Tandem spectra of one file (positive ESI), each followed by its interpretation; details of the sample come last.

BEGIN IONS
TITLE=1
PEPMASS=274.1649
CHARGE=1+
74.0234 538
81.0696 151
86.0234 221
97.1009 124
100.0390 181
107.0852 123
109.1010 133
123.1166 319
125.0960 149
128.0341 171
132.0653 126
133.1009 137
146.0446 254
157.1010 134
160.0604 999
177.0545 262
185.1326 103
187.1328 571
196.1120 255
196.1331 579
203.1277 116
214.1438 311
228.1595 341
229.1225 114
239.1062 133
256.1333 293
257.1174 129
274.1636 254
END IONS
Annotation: C13H24NO5+; most likely C13H23NO5 as [M+H]+. No structure assigned. (p = 0.85). RT 4.3 min.
Fragment ions: m/z 74.0234 C2H4NO2+; m/z 81.0696 C6H9+; m/z 86.0234 C3H4NO2+; m/z 97.1009 C7H13+; m/z 100.0390 C4H6NO2+; m/z 107.0852 C8H11+; m/z 109.1010 C8H13+; m/z 123.1166 C9H15+; m/z 125.0960 C8H13O+; m/z 128.0341 C5H6NO3+; m/z 132.0653 C5H10NO3+; m/z 133.1009 C10H13+; m/z 146.0446 C5H8NO4+; m/z 157.1010 C12H13+; m/z 160.0604 C6H10NO4+; m/z 187.1328 C10H19O3+ (C3H5NO2 lost); m/z 196.1331 C11H18NO2+ (C2H6O3 lost); m/z 203.1277 C10H19O4+ (C3H5NO lost); m/z 214.1438 C11H20NO3+ (C2H4O2 lost); m/z 228.1595 C12H22NO3+ (CH2O2 lost); m/z 274.1636 C13H24NO5+ (precursor)

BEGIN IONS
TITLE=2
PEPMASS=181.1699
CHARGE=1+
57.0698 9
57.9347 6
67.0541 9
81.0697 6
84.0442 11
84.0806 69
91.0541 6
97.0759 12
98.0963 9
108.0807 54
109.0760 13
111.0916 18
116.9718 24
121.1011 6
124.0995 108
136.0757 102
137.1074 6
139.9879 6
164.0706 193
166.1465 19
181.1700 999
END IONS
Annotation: Best ion formula, uncertain: C11H21N2+. RT 4.3 min.

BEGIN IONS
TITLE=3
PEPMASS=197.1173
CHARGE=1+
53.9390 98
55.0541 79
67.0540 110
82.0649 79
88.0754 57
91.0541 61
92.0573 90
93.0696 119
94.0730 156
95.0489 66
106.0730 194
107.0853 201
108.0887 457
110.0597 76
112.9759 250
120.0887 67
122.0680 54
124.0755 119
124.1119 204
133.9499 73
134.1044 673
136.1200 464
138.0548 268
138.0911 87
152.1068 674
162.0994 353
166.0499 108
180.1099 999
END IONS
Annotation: The ion is C11H17O3+. This scan alone may not settle the call. Some main peaks are unassigned, so the spectrum may be mixed. RT 4.5 min.

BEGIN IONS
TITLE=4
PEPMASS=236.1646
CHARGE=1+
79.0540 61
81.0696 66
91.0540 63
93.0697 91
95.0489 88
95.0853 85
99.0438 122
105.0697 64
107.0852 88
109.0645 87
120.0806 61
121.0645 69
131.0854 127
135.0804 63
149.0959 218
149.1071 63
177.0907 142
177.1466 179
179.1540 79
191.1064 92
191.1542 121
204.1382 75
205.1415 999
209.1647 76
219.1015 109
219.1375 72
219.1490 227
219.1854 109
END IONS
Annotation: Best ion formula, uncertain: C14H22NO2+. Some main peaks are unassigned, so the spectrum may be mixed. RT 4.5 min.

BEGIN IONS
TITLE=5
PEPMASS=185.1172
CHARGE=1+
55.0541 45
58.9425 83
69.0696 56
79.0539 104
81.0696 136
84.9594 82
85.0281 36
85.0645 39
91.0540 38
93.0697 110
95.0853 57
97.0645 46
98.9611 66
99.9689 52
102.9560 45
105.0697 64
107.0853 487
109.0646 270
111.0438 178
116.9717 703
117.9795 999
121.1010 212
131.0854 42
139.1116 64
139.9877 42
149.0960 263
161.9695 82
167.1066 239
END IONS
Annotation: C10H17O3+; most likely C10H16O3 as [M+H]+. No structure assigned. (p = 0.77). RT 4.6 min.
Fragment ions: m/z 55.0541 C4H7+; m/z 69.0696 C5H9+; m/z 79.0539 C6H7+; m/z 81.0696 C6H9+; m/z 93.0697 C7H9+ (C3H8O3 lost); m/z 95.0853 C7H11+ (C3H6O3 lost); m/z 97.0645 C6H9O+ (C4H8O2 lost); m/z 105.0697 C8H9+ (C2H8O3 lost); m/z 107.0853 C8H11+ (C2H6O3 lost); m/z 109.0646 C7H9O+ (C3H8O2 lost); m/z 111.0438 C6H7O2+ (C4H10O lost); m/z 121.1010 C9H13+ (CH2O2 + H2O lost); m/z 131.0854 C10H11+ (3 H2O lost); m/z 139.1116 C9H15O+ (CH2O2 lost); m/z 149.0960 C10H13O+ (2 H2O lost); m/z 167.1066 C10H15O2+ (H2O lost)

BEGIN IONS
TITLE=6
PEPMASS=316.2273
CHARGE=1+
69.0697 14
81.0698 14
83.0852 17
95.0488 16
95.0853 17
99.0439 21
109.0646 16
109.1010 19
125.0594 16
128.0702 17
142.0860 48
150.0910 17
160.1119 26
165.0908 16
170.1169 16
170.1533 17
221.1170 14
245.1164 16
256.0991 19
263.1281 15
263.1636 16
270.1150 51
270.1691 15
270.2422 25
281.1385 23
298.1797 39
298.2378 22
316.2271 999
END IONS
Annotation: Best ion formula, uncertain: C20H30NO2+. (p = 0.69). RT 4.8 min.
Fragment ions: m/z 69.0697 C5H9+; m/z 81.0698 C6H9+; m/z 83.0852 C6H11+; m/z 95.0488 C6H7O+; m/z 95.0853 C7H11+; m/z 99.0439 C5H7O2+; m/z 109.0646 C7H9O+; m/z 109.1010 C8H13+; m/z 125.0594 C7H9O2+; m/z 128.0702 C6H10NO2+; m/z 142.0860 C7H12NO2+; m/z 150.0910 C9H12NO+; m/z 160.1119 C11H14N+; m/z 165.0908 C10H13O2+; m/z 170.1169 C9H16NO2+; m/z 170.1533 C10H20NO+; m/z 316.2271 C20H30NO2+ (precursor)

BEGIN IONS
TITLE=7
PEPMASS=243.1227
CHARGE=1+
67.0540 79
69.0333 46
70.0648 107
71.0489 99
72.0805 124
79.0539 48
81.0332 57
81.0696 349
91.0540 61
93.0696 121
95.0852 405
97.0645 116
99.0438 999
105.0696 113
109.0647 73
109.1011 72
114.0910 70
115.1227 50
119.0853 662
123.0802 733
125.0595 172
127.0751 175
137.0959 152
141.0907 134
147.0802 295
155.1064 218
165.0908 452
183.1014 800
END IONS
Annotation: Mass differences fit C2H4O2 to 183.1014, C6H10O4 to 97.0645, C6H10O5 to 81.0696. Small ions: 165.0908 C10H13O2+, 155.1064 C9H15O2+, 141.0907 C8H13O2+, 137.0959 C9H13O+, 127.0751 C7H11O2+, 125.0595 C7H9O2+, 123.0802 C8H11O+, 119.0853 C9H11+, 114.0910 C6H12NO+, 109.1011 C8H13+, 109.0647 C7H9O+, 105.0696 C8H9+, 99.0438 C5H7O2+, 97.0645 C6H9O+, 95.0852 C7H11+, 93.0696 C7H9+, 91.0540 C7H7+, 81.0696 C6H9+, 81.0332 C5H5O+, 72.0805 C4H10N+, 71.0489 C4H7O+, 70.0648 C4H8N+, 67.0540 C5H7+. RT 4.8 min.

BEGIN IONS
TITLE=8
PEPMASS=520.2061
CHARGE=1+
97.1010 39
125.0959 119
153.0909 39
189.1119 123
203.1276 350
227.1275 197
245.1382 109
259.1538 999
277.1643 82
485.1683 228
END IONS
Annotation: C19H38NO13S+; most likely C19H34O13S as [M+NH4]+. No structure assigned. Likely class: Glycerolipids. (p = 0.86). RT 5.0 min.
Chance of each structure for C19H34O13S [M+NH4]+: COC(=O)CCCCCCCC(=O)OCC(O)COC1OC(CS(=O)(=O)O)C(O)C(O)C1O (in silico) 15%; COC(=O)CCCCCCCC(=O)OCC(CO)OC1OC(CS(=O)(=O)O)C(O)C(O)C1O (in silico) 3%; not listed 82%
Fragment ions: m/z 125.0959 C8H13O+; m/z 189.1119 C9H17O4+; m/z 203.1276 C10H19O4+; m/z 227.1275 C12H19O4+; m/z 245.1382 C12H21O5+; m/z 259.1538 C13H23O5+; m/z 277.1643 C13H25O6+; m/z 485.1683 C19H33O12S+ (H2O + NH3 lost)

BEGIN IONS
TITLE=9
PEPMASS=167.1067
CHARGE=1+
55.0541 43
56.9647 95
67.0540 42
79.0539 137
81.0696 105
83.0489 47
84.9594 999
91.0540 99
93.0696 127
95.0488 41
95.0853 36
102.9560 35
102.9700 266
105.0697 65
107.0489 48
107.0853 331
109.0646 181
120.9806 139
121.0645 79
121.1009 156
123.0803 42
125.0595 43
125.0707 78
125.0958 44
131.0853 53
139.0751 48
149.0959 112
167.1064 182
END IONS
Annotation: C10H15O2+; most likely C10H14O2 as [M+H]+. No structure assigned. RT 5.1 min.

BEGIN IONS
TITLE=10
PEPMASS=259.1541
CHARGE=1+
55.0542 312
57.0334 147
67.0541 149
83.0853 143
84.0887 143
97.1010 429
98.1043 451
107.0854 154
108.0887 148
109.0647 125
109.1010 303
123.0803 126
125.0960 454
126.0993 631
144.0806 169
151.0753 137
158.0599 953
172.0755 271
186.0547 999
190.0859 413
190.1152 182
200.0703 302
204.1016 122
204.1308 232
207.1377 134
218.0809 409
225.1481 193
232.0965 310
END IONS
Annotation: The ion is C13H23O5+. This scan alone may not settle the call. Some main peaks are unassigned, so the spectrum may be mixed. RT 5.2 min.

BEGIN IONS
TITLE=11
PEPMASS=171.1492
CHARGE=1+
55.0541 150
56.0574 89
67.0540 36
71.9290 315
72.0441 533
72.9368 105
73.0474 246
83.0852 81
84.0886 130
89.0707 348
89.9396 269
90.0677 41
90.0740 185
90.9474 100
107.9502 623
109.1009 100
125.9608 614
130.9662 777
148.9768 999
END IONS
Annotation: Best ion formula, uncertain: C9H19N2O+. Some main peaks are unassigned, so the spectrum may be mixed. RT 5.4 min.

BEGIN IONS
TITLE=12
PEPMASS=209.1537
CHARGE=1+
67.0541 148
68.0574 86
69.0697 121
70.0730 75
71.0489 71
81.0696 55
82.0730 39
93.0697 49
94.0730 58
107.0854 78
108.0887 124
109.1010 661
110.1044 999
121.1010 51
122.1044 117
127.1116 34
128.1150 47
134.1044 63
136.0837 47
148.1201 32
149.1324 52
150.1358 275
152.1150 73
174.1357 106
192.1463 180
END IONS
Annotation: Best ion formula, uncertain: C13H21O2+. Some main peaks are unassigned, so the spectrum may be mixed. RT 6.6 min.

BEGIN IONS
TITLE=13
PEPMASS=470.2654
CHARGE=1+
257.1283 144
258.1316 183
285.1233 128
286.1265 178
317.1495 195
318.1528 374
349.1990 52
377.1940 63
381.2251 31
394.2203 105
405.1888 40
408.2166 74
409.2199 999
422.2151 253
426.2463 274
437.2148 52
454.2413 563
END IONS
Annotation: The ion is C26H36N3O5+. This scan alone may not settle the call. Some main peaks are unassigned, so the spectrum may be mixed. RT 6.8 min.

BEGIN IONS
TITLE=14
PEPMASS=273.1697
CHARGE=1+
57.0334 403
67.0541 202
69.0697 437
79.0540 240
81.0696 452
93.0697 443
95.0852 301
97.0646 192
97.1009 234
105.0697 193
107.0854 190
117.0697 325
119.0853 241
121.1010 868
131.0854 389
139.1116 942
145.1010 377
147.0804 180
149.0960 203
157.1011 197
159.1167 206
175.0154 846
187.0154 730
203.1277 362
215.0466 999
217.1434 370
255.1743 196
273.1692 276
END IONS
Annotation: C14H25O5+; most likely C14H24O5 as [M+H]+. No structure assigned. (p = 0.79). RT 7.0 min.
Chance of each structure for C14H24O5 [M+H]+: 10-[(E)-4-hydroxybut-2-enoxy]-10-oxodecanoic acid, O=C(O)CCCCCCCCC(=O)OCC=CCO 20%; not listed 80%
Fragment ions: m/z 57.0334 C3H5O+; m/z 67.0541 C5H7+; m/z 69.0697 C5H9+; m/z 79.0540 C6H7+; m/z 81.0696 C6H9+; m/z 93.0697 C7H9+; m/z 95.0852 C7H11+; m/z 97.0646 C6H9O+; m/z 97.1009 C7H13+; m/z 105.0697 C8H9+; m/z 107.0854 C8H11+; m/z 117.0697 C9H9+; m/z 119.0853 C9H11+; m/z 121.1010 C9H13+; m/z 131.0854 C10H11+; m/z 139.1116 C9H15O+; m/z 145.1010 C11H13+; m/z 147.0804 C10H11O+; m/z 149.0960 C10H13O+; m/z 157.1011 C12H13+; m/z 159.1167 C12H15+; m/z 203.1277 C10H19O4+ (C4H6O lost); m/z 217.1434 C11H21O4+ (C3H4O lost); m/z 273.1692 C14H25O5+ (precursor)

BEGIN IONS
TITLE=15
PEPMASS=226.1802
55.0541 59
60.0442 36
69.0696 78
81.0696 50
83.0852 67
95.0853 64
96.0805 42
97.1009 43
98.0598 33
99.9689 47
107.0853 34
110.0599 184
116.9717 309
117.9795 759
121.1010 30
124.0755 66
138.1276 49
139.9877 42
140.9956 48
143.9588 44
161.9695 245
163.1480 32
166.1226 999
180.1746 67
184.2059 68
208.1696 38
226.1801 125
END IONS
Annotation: C13H24NO2+; most likely C13H23NO2 as [M+H]+. No structure assigned. RT 7.0 min.

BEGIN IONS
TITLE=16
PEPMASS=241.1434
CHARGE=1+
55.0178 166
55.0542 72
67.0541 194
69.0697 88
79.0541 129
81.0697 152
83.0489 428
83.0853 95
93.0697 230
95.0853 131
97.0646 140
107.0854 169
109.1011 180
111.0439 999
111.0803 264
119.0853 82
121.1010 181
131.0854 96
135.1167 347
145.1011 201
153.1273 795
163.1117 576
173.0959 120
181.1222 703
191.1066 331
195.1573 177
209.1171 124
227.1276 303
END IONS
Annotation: C13H21O4+; most likely C13H20O4 as [M+H]+. No structure assigned. (p = 0.71). RT 7.2 min.
Chance of each structure for C13H20O4 [M+H]+: methyl 7-(3-hydroxy-5-oxocyclopenten-1-yl)heptanoate, COC(=O)CCCCCCC1=CC(O)CC1=O 9%; methyl 7-(2,5-dioxocyclopentyl)heptanoate, COC(=O)CCCCCCC1C(=O)CCC1=O 9%; methyl 7-(2-methyl-5-oxo-2H-furan-4-yl)heptanoate, COC(=O)CCCCCCC1=CC(C)OC1=O 4%; methyl 7-(4-hydroxy-5-oxocyclopenten-1-yl)heptanoate, COC(=O)CCCCCCC1=CCC(O)C1=O 4%; not listed 74%
Fragment ions: m/z 55.0178 C3H3O+; m/z 55.0542 C4H7+; m/z 67.0541 C5H7+; m/z 69.0697 C5H9+; m/z 79.0541 C6H7+; m/z 81.0697 C6H9+; m/z 83.0489 C5H7O+; m/z 83.0853 C6H11+; m/z 93.0697 C7H9+; m/z 95.0853 C7H11+; m/z 97.0646 C6H9O+; m/z 107.0854 C8H11+; m/z 109.1011 C8H13+; m/z 111.0439 C6H7O2+; m/z 111.0803 C7H11O+; m/z 119.0853 C9H11+; m/z 121.1010 C9H13+; m/z 131.0854 C10H11+; m/z 135.1167 C10H15+; m/z 145.1011 C11H13+ (C2H8O4 lost); m/z 153.1273 C10H17O+ (C3H4O3 lost); m/z 163.1117 C11H15O+ (C2H6O3 lost); m/z 173.0959 C12H13O+ (CH8O3 lost); m/z 181.1222 C11H17O2+ (C2H4O2 lost); m/z 191.1066 C12H15O2+ (CH6O2 lost); m/z 209.1171 C12H17O3+ (CH4O lost); m/z 227.1276 C12H19O4+ (CH2 lost)

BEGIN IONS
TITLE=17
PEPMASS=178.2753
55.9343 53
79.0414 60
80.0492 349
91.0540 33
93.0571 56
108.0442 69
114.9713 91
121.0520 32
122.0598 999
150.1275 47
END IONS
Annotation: No annotation. RT 7.5 min.

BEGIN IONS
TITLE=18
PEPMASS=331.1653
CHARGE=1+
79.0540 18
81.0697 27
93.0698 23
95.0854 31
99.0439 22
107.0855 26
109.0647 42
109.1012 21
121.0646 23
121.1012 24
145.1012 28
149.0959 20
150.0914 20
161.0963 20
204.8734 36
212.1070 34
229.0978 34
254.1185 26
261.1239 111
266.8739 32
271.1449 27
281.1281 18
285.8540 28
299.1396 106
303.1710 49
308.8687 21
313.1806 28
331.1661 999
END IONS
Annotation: Best ion formula, uncertain: C18H23N2O4+. (p = 0.60). RT 7.5 min.
Fragment ions: m/z 79.0540 C6H7+; m/z 81.0697 C6H9+; m/z 93.0698 C7H9+; m/z 95.0854 C7H11+; m/z 99.0439 C5H7O2+; m/z 107.0855 C8H11+; m/z 109.0647 C7H9O+; m/z 109.1012 C8H13+; m/z 121.0646 C8H9O+; m/z 121.1012 C9H13+; m/z 145.1012 C11H13+; m/z 149.0959 C10H13O+; m/z 150.0914 C9H12NO+; m/z 161.0963 C11H13O+; m/z 212.1070 C14H14NO+; m/z 281.1281 C17H17N2O2+ (CH6O2 lost); m/z 331.1661 C18H23N2O4+ (precursor)

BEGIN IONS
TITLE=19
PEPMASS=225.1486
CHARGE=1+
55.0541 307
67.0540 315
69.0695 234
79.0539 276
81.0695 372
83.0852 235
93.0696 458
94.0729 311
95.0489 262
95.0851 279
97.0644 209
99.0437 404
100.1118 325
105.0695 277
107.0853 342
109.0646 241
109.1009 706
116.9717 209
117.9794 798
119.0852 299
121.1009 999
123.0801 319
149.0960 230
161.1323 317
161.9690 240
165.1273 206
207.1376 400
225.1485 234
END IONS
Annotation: C13H21O3+; most likely C13H20O3 as [M+H]+. No structure assigned. (p = 0.85). RT 7.7 min.
Chance of each structure for C13H20O3 [M+H]+: Methyl jasmonate, CCC=CCC1C(=O)CCC1CC(=O)OC 12%; not listed 88%
Fragment ions: m/z 55.0541 C4H7+; m/z 67.0540 C5H7+; m/z 69.0695 C5H9+; m/z 79.0539 C6H7+; m/z 81.0695 C6H9+; m/z 83.0852 C6H11+; m/z 93.0696 C7H9+; m/z 95.0489 C6H7O+; m/z 95.0851 C7H11+; m/z 97.0644 C6H9O+; m/z 99.0437 C5H7O2+; m/z 105.0695 C8H9+; m/z 107.0853 C8H11+; m/z 109.0646 C7H9O+; m/z 109.1009 C8H13+; m/z 119.0852 C9H11+; m/z 121.1009 C9H13+; m/z 123.0801 C8H11O+; m/z 149.0960 C10H13O+ (C3H8O2 lost); m/z 161.1323 C12H17+ (CH2O2 + H2O lost); m/z 165.1273 C11H17O+ (C2H4O2 lost); m/z 207.1376 C13H19O2+ (H2O lost); m/z 225.1485 C13H21O3+ (precursor)

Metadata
Mass spectrometer: Orbitrap Fusion Lumos
This injection: material: algal extract; method: positive mode, MS2, Orbitrap Fusion Lumos
Title: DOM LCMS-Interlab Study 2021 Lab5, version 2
